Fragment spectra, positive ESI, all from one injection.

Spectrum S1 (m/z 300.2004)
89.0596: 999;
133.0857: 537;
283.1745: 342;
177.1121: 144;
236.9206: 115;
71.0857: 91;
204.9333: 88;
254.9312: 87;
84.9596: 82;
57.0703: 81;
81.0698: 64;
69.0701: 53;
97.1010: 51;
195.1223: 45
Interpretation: Likely Hexaethylene glycol, OCCOCCOCCOCCOCCOCCO (C12H26O7, [M+NH4]+). tR 335 s.
Ranked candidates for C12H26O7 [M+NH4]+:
  Hexaethylene glycol, OCCOCCOCCOCCOCCOCCO (89%)
  none of these (11%)
Peak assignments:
  283.1745 C12H27O7+ (loss of NH3)
  195.1223 C8H19O5+ (piece *OCCOCCOCCOCCO)
  133.0857 C6H13O3+ (piece *CCOCCOCCO)
  97.1010 C7H13+
  89.0596 C4H9O2+ (piece *CCOCCO)
  81.0698 C6H9+
  71.0857 C5H11+
  69.0701 C5H9+
  57.0703 C4H9+

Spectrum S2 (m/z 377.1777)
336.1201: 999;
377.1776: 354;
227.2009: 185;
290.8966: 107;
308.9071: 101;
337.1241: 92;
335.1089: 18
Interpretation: Ion formula probably C15H30NaO9+. Another ion of the same compound would help confirm this. Some main peaks are unassigned, so the spectrum may be mixed. tR 322 s.

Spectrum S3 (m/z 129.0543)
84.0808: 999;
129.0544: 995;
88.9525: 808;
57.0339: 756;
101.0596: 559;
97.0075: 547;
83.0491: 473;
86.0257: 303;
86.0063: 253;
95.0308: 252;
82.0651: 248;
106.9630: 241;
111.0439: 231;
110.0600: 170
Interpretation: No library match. No confident formula. Losses from the precursor: H2O to 111.0439, CO to 101.0596, CH2O2 to 83.0491. By mass alone: 83.0491 C5H7O+, 57.0339 C3H5O+. tR 331 s.

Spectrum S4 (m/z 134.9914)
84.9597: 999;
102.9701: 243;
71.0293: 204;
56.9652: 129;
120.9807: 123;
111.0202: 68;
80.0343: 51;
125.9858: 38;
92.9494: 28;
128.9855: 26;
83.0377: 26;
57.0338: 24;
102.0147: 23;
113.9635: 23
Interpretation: Likely inorganic or metal-containing ion. A better scan would help confirm this. tR 329 s.

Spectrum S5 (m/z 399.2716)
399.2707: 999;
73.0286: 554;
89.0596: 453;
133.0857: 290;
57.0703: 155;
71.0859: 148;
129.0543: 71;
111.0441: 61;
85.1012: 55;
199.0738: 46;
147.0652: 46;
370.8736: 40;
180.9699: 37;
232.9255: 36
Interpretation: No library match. Ranked ion formulas (unconfirmed): C22H39O6+ (score 0.35, explains 75%); C20H40NaO6+ (score 0.15, explains 79%). By mass alone: 111.0441 C6H7O2+, 89.0596 C4H9O2+, 85.1012 C6H13+, 73.0286 C3H5O2+, 71.0859 C5H11+, 57.0703 C4H9+. tR 334 s.

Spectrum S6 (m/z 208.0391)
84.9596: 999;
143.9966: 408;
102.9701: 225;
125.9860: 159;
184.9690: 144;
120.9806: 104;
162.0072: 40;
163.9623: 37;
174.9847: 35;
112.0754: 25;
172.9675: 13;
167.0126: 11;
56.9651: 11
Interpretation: Likely inorganic or metal-containing ion. tR 325 s.

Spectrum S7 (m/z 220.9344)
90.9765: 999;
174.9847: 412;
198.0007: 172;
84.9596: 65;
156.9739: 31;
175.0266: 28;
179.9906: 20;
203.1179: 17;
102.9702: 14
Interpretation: Likely inorganic or metal-containing ion. A better scan would help confirm this. tR 332 s.

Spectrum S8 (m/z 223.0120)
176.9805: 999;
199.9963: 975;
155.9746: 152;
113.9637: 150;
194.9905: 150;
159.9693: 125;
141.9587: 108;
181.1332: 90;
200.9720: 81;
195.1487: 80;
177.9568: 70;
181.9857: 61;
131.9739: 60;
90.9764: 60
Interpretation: Likely inorganic or metal-containing ion. tR 326 s.

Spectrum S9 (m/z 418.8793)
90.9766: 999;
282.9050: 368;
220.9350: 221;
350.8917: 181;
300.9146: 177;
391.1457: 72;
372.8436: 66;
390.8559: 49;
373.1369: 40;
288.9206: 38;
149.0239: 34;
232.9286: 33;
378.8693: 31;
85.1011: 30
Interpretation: Likely inorganic or metal-containing ion. tR 321 s.

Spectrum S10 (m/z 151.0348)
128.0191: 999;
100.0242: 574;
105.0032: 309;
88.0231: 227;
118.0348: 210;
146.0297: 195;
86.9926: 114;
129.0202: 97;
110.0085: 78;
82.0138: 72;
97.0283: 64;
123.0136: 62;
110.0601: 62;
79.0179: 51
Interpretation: Reads as magnesium adduct ion (MgC5H7N2O2+). tR 320 s.

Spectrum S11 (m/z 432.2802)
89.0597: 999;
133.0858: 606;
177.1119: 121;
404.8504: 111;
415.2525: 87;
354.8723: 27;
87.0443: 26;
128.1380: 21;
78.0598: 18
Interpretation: Likely Nonaethylene glycol, OCCOCCOCCOCCOCCOCCOCCOCCOCCO (C18H38O10, [M+NH4]+). tR 323 s.
Ranked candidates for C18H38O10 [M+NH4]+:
  Nonaethylene glycol, OCCOCCOCCOCCOCCOCCOCCOCCOCCO (87%)
  none of these (13%)
Peak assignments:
  415.2525 C18H39O10+ (loss of NH3)
  177.1119 C8H17O4+ (piece *CCOCCOCCOCCO)
  133.0858 C6H13O3+ (piece *CCOCCOCCO)
  89.0597 C4H9O2+ (piece *CCOCCO)

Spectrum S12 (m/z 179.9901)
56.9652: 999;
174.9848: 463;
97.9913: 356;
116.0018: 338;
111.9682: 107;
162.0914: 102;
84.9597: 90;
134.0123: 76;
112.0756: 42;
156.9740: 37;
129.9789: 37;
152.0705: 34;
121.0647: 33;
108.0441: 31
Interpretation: Reads as calcium adduct ion (CaC5H6N3S+). tR 323 s.

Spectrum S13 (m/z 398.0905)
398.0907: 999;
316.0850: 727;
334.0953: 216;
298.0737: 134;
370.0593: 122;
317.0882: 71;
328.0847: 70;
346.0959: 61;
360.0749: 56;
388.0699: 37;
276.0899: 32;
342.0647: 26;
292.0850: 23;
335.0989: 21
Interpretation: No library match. Ranked ion formulas (unconfirmed): C17H20NO8S+ (score 0.57, explains 93%). Under C17H20NO8S+: main product ions: 370.0593 C15H16NO8S+, 360.0749 C14H18NO8S+, 328.0847 C14H18NO6S+, 316.0850 C13H18NO6S+, 298.0737 C13H16NO5S+. Losses from the precursor: C2H4 to 370.0593. tR 315 s.

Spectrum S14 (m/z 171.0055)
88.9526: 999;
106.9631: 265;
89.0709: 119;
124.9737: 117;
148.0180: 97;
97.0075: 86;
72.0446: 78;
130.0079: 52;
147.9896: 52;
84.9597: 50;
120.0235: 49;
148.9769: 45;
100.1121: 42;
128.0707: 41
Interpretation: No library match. No confident formula. tR 321 s.

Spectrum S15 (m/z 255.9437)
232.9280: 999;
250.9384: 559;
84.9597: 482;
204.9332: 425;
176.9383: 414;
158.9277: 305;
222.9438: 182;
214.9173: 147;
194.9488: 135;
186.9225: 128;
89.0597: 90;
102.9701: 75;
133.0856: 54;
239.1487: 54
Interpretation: Likely inorganic or metal-containing ion. tR 321 s.

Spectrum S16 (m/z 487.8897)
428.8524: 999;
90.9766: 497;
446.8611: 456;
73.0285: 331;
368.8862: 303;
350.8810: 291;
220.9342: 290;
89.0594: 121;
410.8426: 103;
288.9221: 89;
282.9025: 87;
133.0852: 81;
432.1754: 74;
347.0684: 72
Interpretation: Likely inorganic or metal-containing ion. tR 312 s.

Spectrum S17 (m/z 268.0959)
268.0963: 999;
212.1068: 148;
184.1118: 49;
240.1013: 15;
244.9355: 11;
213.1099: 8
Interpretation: The ion is C16H14NO3+. tR 318 s.
Ranked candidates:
  Coumarin 343, O=C(O)c1cc2cc3c4c(c2oc1=O)CCCN4CCC3 as [M+H-H2O]+ (30%)
  Cc1cc(=O)oc2c1c(=O)n1c3c(cccc23)CCC1 as [M+H]+ (6%)
  none of these (64%)
Peak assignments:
  268.0963 C16H14NO3+ (precursor)
  240.1013 C15H14NO2+ (loss of CO)
  212.1068 C14H14NO+ (loss of C2O2)
  184.1118 C13H14N+ (loss of C3O3)

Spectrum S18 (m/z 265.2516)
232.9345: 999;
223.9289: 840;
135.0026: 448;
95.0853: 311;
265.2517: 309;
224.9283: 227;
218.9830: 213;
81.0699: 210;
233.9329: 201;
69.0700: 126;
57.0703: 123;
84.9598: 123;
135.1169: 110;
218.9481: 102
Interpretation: The ion is C18H33O+. Possibly formed in the source. Some main peaks are unassigned, so the spectrum may be mixed. tR 327 s.

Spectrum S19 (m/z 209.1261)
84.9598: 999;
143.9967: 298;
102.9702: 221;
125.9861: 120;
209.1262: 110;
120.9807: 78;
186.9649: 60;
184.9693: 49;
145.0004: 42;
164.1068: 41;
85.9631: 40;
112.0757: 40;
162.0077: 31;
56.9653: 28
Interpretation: Ion formula probably C9H18N2NaO2+. Another ion of the same compound would help confirm this. Some main peaks are unassigned, so the spectrum may be mixed. tR 321 s.

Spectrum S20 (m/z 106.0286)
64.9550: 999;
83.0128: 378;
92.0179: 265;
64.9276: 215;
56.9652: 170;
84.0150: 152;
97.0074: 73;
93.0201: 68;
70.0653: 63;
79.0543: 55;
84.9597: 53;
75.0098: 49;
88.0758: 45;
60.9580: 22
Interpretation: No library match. No confident formula. tR 330 s.

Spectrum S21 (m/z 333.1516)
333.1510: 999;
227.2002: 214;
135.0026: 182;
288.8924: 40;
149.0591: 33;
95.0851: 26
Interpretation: Ion formula probably C18H22NO5+. What was isolated is the M+1 isotope of that ion. tR 330 s.

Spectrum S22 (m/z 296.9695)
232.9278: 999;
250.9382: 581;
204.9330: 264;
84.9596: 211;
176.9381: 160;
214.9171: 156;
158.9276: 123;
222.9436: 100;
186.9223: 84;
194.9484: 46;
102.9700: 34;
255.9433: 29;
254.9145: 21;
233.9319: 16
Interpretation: Likely inorganic or metal-containing ion. tR 329 s.

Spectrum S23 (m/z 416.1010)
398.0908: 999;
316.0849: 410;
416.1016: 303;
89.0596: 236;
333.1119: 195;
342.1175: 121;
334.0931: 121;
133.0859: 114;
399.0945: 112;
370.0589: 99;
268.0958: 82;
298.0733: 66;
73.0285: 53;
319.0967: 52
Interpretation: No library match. No confident formula. Losses from the precursor: H2O to 398.0908. By mass alone: 133.0859 C6H13O3+, 89.0596 C4H9O2+, 73.0285 C3H5O2+. tR 315 s.

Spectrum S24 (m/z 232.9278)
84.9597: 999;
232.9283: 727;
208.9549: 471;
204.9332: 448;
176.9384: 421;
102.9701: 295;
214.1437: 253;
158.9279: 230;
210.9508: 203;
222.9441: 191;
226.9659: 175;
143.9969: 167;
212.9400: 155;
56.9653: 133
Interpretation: Likely inorganic or metal-containing ion. tR 324 s.

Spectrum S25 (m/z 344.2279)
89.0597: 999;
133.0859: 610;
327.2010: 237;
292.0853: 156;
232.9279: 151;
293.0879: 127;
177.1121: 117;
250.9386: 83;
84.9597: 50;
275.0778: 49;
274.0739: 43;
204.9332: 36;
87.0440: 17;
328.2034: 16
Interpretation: Ion formula probably C14H34NO8+. Another ion of the same compound would help confirm this. tR 318 s.
Peak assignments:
  327.2010 C14H31O8+ (loss of NH3)
  177.1121 C8H17O4+
  133.0859 C6H13O3+
  89.0597 C4H9O2+

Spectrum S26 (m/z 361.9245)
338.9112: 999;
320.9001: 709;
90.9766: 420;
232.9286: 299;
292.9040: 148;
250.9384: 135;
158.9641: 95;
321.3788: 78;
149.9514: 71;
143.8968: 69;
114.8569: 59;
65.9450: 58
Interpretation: Likely inorganic or metal-containing ion. tR 326 s.

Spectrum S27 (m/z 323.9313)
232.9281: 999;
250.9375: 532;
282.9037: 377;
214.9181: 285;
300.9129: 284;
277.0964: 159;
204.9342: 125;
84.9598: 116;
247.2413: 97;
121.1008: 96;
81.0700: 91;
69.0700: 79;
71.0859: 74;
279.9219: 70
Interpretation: Likely inorganic or metal-containing ion. tR 323 s.

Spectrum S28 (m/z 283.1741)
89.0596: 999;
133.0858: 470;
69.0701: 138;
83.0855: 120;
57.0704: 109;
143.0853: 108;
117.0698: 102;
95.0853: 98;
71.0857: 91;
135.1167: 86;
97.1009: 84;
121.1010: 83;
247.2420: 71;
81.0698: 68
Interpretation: Likely Hexaethylene glycol, OCCOCCOCCOCCOCCOCCO or a close isomer (C12H26O7, [M+H]+). tR 328 s.
Ranked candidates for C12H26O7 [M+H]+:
  Hexaethylene glycol, OCCOCCOCCOCCOCCOCCO (45%)
  none of these (55%)
Peak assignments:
  143.0853 C11H11+
  135.1167 C10H15+
  133.0858 C6H13O3+
  121.1010 C9H13+
  117.0698 C9H9+
  97.1009 C7H13+
  95.0853 C7H11+
  89.0596 C4H9O2+
  83.0855 C6H11+
  81.0698 C6H9+
  71.0857 C5H11+
  69.0701 C5H9+
  57.0704 C4H9+

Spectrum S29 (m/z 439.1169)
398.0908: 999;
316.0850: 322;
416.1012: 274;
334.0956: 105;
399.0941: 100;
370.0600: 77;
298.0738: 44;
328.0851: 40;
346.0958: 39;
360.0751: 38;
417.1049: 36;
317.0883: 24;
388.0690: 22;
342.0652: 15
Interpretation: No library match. Ranked ion formulas (unconfirmed): C19H23N2O8S+ (score 0.13, explains 73%). tR 316 s.

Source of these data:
Instrument: Q Exactive
Study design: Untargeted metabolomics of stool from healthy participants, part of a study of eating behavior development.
Method: C18 RP-UHPLC, Q Exactive, positive mode
Run type: standard
Dataset: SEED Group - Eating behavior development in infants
